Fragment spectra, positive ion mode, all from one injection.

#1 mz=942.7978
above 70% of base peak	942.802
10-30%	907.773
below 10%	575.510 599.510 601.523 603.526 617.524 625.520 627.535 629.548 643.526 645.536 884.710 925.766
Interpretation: Tentative composition C59H106NO7+. What was isolated is the M+2 isotope of that ion. Elutes at 9.5 min.

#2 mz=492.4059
above 70% of base peak	102.129 [C6H16N+] 492.408 [C30H54NO4+ precursor]
below 10%	60.086 321.214 404.383 462.871
Interpretation: Tentative composition C30H54NO4+. Estimated probability 0.74. Elutes at 9.6 min.

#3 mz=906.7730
above 70% of base peak	906.779 [C55H104NO8+ precursor]
10-30%	577.513 607.489 [C37H67O6+] 633.509 [C39H69O6+] 871.774
below 10%	589.517 [C38H69O4+] 591.532 [C38H71O4+] 601.517 [C39H69O4+] 603.537 [C39H71O4+] 605.544 615.529 [C40H71O4+] 617.549 [C40H73O4+] 848.696 [C51H94NO8+] 889.747 [C55H101O8+]
Interpretation: Composition C55H104NO8+; not identified further. Estimated probability 0.93. Elutes at 9.6 min.

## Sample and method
Organism or sample type: Mus musculus
Time: 16 weeks of age
Strain: C57BL/6
Material: sciatic nerve
Treatment: high-fat diet
Study: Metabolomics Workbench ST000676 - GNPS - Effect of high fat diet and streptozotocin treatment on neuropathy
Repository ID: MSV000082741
